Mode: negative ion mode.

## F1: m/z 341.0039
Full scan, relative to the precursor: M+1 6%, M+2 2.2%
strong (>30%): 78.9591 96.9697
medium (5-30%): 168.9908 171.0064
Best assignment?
C6H15O12P2-; most likely C6H16O12P2 as [M-H]-. No structure assigned. Eluted at 7.7 min. Collision energy 77.
Ranked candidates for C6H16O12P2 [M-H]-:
1,6-di-o-phosphono-mannitol, O=P(O)(O)OCC(O)C(O)C(O)C(O)COP(=O)(O)O: 14%
O=P(O)(O)OCC(O)C(O)C(O)C(O)C(O)P(=O)(O)O (in silico): 7%
O=P(O)(O)OCC(O)C(O)C(O)(CO)COP(=O)(O)O (in silico): 3%
other: 76%
Peak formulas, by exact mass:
171.0064: C3H8O6P-
168.9908: C3H6O6P-
96.9697: H2O4P-
78.9591: O3P-

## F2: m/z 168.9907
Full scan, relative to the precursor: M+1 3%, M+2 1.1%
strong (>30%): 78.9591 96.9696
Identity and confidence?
[M-H]- of C3H7O6P; best candidate, uncertain: Glyceraldehyde 3-phosphate, O=CC(O)COP(=O)(O)O. Eluted at 7.7 min. Collision energy 77.
Ranked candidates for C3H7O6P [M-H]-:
Glyceraldehyde 3-phosphate, O=CC(O)COP(=O)(O)O: 61%
other: 39%
Peak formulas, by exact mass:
96.9696: H2O4P- (C3H4O2 lost)
78.9591: O3P- (C3H6O3 lost)

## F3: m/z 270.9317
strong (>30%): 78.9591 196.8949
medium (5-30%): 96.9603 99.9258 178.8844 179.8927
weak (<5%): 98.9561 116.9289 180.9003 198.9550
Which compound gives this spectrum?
Reads as inorganic or metal-containing ion. Eluted at 7.7 min. Collision energy 77.

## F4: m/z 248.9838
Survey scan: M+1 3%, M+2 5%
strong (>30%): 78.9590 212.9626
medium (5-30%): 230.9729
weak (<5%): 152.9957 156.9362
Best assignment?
Reads as inorganic or metal-containing ion. Eluted at 7.7 min. Collision energy 77.

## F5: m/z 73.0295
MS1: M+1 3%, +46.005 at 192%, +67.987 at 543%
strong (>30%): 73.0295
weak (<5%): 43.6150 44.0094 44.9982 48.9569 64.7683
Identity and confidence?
Ion formula C3H5O2-; adduct and structure open. Eluted at 7.7 min. Collision energy 77.

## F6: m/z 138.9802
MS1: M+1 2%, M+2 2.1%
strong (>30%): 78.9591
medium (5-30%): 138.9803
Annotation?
Ion formula C2H4O5P-; adduct and structure open. A better scan would help confirm this. Eluted at 7.7 min. Collision energy 77.
Peak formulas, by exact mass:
138.9803: C2H4O5P- (precursor)
78.9591: O3P- (C2H4O2 lost)

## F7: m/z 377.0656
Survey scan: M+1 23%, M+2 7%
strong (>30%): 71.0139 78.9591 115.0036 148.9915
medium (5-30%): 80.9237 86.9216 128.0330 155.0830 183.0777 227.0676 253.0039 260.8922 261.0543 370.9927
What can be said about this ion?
Ion formula probably C13H17N2O9S-. Eluted at 7.7 min. Collision energy 77.
Peak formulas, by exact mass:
261.0543: C9H13N2O5S-
227.0676: C9H11N2O5-
183.0777: C8H11N2O3-
155.0830: C7H11N2O2-
148.9915: C4H5O4S-
115.0036: C4H3O4-
71.0139: C3H3O2-

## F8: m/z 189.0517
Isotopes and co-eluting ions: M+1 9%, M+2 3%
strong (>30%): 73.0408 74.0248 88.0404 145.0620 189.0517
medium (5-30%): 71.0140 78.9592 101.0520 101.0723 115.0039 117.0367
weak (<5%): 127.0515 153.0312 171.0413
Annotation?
[M-H]- of C6H10N2O5; probably Glycyl-dl-aspartic acid, NCC(=O)NC(CC(=O)O)C(=O)O or a near isomer. Likely class: Carboxylic acids and derivatives. Eluted at 7.8 min. Collision energy 77.
Ranked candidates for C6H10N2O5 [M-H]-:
Glycyl-dl-aspartic acid, NCC(=O)NC(CC(=O)O)C(=O)O: 74%
other: 26%
Peak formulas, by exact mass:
189.0517: C6H9N2O5- (precursor)
153.0312: C6H5N2O3- (2 H2O lost)
145.0620: C5H9N2O3- (CO2 lost)
115.0039: C4H3O4- (C2H6N2O lost)
101.0723: C4H9N2O- (C2O4 lost)
88.0404: C3H6NO2-
74.0248: C2H4NO2-
73.0408: C2H5N2O-
71.0140: C3H3O2-

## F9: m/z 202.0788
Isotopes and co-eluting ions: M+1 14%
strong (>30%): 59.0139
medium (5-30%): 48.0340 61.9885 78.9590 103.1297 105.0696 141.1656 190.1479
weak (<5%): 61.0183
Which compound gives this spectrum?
Ion formula C12H13NP-; adduct and structure open. Possibly formed in the source. Much of the strong signal is not assigned to this ion. Eluted at 7.8 min. Collision energy 77.

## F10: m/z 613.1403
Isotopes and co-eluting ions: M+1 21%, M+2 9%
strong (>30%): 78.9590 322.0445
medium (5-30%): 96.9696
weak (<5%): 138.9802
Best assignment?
[M-H]- of C20H31N4O16P, probably CMP-N-acetyl-beta-neuraminate, CC(=O)NC1C(O)CC(OP(=O)(O)OCC2OC(n3ccc(N)nc3=O)C(O)C2O)(C(=O)O)OC1C(O)C(O)CO. Likely class: Pyrimidine nucleotides. Eluted at 7.8 min. Collision energy 77.
Ranked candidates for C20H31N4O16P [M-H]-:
CMP-N-acetyl-beta-neuraminate, CC(=O)NC1C(O)CC(OP(=O)(O)OCC2OC(n3ccc(N)nc3=O)C(O)C2O)(C(=O)O)OC1C(O)C(O)CO: 76%
other: 24%
Peak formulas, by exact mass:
322.0445: C9H13N3O8P- (*OP(=O)(O)OCC1OC(n2ccc(N)nc2=O)C(O)C1O)
138.9802: C2H4O5P-
96.9696: H2O4P- dihydrogen phosphate
78.9590: O3P- metaphosphate

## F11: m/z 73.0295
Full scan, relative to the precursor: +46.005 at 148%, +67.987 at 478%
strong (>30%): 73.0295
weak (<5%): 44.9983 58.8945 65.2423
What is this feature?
Ion formula C3H5O2-; adduct and structure open. A better scan would help confirm this. Eluted at 7.8 min. Collision energy 77.
Ranked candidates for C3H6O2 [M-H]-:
propionate, CCC(=O)O: 9%
Hydroxyacetone, CC(=O)CO: 4%
other: 87%
Peak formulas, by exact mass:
73.0295: C3H5O2- (precursor)
44.9983: CHO2- (C2H4 lost)

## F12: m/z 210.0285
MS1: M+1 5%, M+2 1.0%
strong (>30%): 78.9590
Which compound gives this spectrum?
[M-H]- of C4H10N3O5P, probably Phosphocreatine, CN(CC(=O)O)C(=N)NP(=O)(O)O. Likely class: Carboxylic acids and derivatives. Eluted at 7.8 min. Collision energy 77.
Ranked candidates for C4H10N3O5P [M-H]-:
Phosphocreatine, CN(CC(=O)O)C(=N)NP(=O)(O)O: 79%
CC(NC(=N)NP(=O)(O)O)C(=O)O (in silico): 3%
other: 18%
Peak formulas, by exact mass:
78.9590: O3P- metaphosphate

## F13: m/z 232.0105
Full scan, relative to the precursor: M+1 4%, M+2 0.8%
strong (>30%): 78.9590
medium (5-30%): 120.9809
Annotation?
[M+Na-2H]- of C4H10N3O5P, probably Phosphocreatine, CN(CC(=O)O)C(=N)NP(=O)(O)O. Likely class: Carboxylic acids and derivatives. Another ion of the same compound would help confirm this. Eluted at 7.8 min. Collision energy 77.
Peak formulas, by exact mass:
78.9590: O3P- metaphosphate

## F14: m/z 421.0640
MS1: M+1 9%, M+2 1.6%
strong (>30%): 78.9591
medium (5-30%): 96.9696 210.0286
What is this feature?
Reads as inorganic or metal-containing ion. Eluted at 7.8 min. Collision energy 77.

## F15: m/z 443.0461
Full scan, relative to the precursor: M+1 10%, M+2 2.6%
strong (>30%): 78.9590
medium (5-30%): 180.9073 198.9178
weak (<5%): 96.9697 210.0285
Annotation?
Reads as inorganic or metal-containing ion. Eluted at 7.8 min. Collision energy 77.

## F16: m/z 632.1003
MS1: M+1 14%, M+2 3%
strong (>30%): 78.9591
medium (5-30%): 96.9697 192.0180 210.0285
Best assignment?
Reads as inorganic or metal-containing ion. Eluted at 7.9 min. Collision energy 77.

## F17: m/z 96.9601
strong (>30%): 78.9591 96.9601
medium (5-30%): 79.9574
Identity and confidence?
Reads as inorganic or metal-containing ion. A better scan would help confirm this. The spectrum may be mixed. Eluted at 7.9 min. Collision energy 77.

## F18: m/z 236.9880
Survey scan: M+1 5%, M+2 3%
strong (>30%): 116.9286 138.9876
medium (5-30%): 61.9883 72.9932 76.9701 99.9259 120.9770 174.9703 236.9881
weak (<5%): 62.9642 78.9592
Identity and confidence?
Reads as inorganic or metal-containing ion. Eluted at 7.9 min. Collision energy 77.

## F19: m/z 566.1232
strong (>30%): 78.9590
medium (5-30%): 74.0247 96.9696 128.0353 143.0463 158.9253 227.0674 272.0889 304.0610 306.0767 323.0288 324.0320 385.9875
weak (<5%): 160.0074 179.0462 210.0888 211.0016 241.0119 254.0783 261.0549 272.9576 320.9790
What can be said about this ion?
Low-mass fragments fit 143.0463 C5H7N2O3-, 128.0353 C5H6NO3-, 74.0247 C2H4NO2-. No formula scored well. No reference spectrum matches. The spectrum may be mixed. Eluted at 7.9 min. Collision energy 77.

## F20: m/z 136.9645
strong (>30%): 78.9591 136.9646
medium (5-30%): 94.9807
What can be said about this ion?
Ion formula probably C2H2O5P-. Eluted at 7.9 min. Collision energy 77.
Ranked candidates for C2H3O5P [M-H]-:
O=C1COP(=O)(O)O1 (in silico): 11%
other: 89%
Peak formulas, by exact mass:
136.9646: C2H2O5P- (precursor)
78.9591: O3P- (C2H2O2 lost)

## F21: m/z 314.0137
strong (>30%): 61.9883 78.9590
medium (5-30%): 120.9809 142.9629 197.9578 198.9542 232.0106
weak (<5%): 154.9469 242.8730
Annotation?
Reads as inorganic or metal-containing ion. The spectrum may be mixed. Eluted at 7.9 min. Collision energy 77.

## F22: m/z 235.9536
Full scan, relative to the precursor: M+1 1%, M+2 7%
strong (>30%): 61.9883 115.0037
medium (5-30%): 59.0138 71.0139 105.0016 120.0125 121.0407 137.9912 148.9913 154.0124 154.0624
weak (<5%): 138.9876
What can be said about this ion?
No formula scored well. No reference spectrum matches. Eluted at 7.9 min. Collision energy 77.

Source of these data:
Organism: Mus musculus
Instrument: Thermo orbitrap exploris 240
Genotype: MBC knockout
Time: 6 h
Treatment: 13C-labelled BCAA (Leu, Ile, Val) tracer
Material: differentiated brown adipocytes
Sample: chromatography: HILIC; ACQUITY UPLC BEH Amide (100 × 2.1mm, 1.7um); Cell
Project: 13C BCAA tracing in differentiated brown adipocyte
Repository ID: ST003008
